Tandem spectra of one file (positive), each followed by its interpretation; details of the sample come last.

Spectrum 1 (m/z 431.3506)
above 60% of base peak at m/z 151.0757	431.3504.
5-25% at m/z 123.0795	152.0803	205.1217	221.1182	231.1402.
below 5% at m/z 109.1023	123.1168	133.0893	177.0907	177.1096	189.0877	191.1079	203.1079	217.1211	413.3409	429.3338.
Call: Likely formula C28H46O3 ([M+H]+, ion C28H47O3+). Class: Prenol lipids. Confidence 0.82. RT 325 s.
Ranked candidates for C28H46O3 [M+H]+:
  Cc1c(O)cc2c(c1C)OC(C)(C(=O)CCC(C)CCCC(C)CCCC(C)C)CC2 (in silico) 0.08
  Cc1c(O)cc2c(c1C)OC(C)(CCCC(C)CCCC(C)CCCC(C)C)CC2=O 0.04
  none of these 0.88
Peak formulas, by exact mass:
  m/z 431.3504 C28H47O3+ precursor
  m/z 413.3409 C28H45O2+
  m/z 217.1211 C14H17O2+
  m/z 205.1217 C13H17O2+
  m/z 177.0907 C11H13O2+
  m/z 151.0757 C9H11O2+
  m/z 123.0795 C8H11O+

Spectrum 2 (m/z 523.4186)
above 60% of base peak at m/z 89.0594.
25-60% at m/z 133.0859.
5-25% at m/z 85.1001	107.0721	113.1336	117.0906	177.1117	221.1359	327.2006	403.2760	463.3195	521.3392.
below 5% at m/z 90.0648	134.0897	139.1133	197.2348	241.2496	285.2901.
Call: Likely formula C28H58O8 ([M+H]+, ion C28H59O8+). Class: Organooxygen compounds. A better scan would help confirm this. Confidence 0.89. RT 326 s.
Ranked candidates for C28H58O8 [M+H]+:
  CCCCCCCCCCCCCCOCCOCCOCCOCCOCCOCCOCCO 0.36
  none of these 0.64
Peak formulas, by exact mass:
  m/z 327.2006 C14H31O8+
  m/z 117.0906 C6H13O2+
  m/z 85.1001 C6H13+

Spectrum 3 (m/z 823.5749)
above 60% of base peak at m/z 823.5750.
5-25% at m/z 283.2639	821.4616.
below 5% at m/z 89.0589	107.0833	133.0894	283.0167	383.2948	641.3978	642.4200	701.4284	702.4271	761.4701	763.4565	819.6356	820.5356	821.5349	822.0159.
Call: No confident match or formula. RT 329 s.

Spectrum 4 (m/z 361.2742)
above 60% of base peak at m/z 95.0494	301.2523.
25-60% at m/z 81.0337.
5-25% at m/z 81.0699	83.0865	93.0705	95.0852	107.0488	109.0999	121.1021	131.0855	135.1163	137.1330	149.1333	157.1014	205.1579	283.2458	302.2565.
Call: Ion formula probably C23H37O3+. Confidence 0.78. RT 338 s.
Peak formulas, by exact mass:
  m/z 301.2523 C21H33O+
  m/z 205.1579 C14H21O+
  m/z 157.1014 C12H13+
  m/z 149.1333 C11H17+
  m/z 137.1330 C10H17+
  m/z 135.1163 C10H15+
  m/z 131.0855 C10H11+
  m/z 107.0488 C7H7O+
  m/z 95.0852 C7H11+
  m/z 95.0494 C6H7O+
  m/z 93.0705 C7H9+
  m/z 81.0699 C6H9+
  m/z 81.0337 C5H5O+

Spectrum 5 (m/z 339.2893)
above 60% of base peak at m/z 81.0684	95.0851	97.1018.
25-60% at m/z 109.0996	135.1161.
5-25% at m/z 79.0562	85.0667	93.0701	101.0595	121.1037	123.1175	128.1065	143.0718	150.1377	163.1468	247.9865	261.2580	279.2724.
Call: Ion formula C21H39O3+; adduct and structure open. RT 345 s.

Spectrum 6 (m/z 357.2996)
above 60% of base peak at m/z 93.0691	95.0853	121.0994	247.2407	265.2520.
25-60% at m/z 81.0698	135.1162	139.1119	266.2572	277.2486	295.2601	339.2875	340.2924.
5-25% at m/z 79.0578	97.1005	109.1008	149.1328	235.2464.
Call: Likely the lipid MG 18:1 (C21H40O4, [M+H]+). RT 357 s.

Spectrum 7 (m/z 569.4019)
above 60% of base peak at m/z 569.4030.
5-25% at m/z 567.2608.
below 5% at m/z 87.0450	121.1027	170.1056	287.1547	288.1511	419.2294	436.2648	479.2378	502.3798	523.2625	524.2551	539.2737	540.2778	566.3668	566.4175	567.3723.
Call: Ion formula probably C30H58NaO8+. Another ion of the same compound would help confirm this. RT 361 s.

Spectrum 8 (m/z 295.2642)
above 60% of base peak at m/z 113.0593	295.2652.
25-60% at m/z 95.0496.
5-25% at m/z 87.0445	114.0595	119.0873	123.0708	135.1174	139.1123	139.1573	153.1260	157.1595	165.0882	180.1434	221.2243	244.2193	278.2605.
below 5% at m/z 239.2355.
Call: Small ions: 113.0593 C6H9O2+, 87.0445 C4H7O2+. RT 362 s.

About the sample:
Source: Homo sapiens
MS platform: maXis
Material: feces (swab extract)
Extract: 90% ethanol
Project: AMG 500 09202016
Accession: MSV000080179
